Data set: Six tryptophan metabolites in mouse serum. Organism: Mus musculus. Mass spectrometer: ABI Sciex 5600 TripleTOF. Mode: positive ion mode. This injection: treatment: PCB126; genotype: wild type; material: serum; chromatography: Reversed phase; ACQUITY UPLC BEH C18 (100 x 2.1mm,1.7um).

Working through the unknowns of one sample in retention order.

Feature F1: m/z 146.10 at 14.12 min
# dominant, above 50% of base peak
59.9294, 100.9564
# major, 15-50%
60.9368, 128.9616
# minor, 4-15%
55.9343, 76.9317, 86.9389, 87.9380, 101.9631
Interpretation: Likely inorganic or metal-containing ion. (p = 0.80)

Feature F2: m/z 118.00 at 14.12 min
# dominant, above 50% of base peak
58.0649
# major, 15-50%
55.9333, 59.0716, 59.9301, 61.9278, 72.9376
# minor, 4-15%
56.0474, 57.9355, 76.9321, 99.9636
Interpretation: Likely inorganic or metal-containing ion. A better scan would help confirm this. (p = 0.78)

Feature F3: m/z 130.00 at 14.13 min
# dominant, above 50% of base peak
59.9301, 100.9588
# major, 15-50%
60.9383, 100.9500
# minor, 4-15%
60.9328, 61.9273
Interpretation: Likely inorganic or metal-containing ion. (p = 0.80)

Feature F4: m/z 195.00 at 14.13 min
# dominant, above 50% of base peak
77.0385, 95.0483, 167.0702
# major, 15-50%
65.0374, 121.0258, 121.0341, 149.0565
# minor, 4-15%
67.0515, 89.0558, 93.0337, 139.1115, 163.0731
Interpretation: Unknown.

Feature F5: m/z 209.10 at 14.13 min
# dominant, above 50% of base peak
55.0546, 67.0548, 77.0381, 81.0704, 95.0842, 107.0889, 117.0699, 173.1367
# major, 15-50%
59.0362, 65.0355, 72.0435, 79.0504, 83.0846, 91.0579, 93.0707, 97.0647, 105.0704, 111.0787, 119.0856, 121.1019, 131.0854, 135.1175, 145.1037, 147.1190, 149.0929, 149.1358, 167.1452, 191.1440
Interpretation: Likely inorganic or metal-containing ion. A better scan would help confirm this. (p = 0.78)

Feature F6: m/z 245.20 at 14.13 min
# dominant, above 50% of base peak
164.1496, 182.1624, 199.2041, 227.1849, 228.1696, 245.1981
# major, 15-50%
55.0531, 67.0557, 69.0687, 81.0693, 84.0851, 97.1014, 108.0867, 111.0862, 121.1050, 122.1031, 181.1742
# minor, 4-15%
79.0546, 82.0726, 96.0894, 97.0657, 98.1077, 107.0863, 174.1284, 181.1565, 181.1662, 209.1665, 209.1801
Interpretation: Likely inorganic or metal-containing ion. A better scan would help confirm this. (p = 0.78)

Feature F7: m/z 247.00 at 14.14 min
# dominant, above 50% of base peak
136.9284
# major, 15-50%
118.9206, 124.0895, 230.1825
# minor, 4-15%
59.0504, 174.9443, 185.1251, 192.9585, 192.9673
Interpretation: Likely inorganic or metal-containing ion. (p = 0.80)

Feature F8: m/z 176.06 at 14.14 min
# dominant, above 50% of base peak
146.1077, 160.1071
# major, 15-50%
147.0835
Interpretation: Likely inorganic or metal-containing ion. A better scan would help confirm this. (p = 0.78)
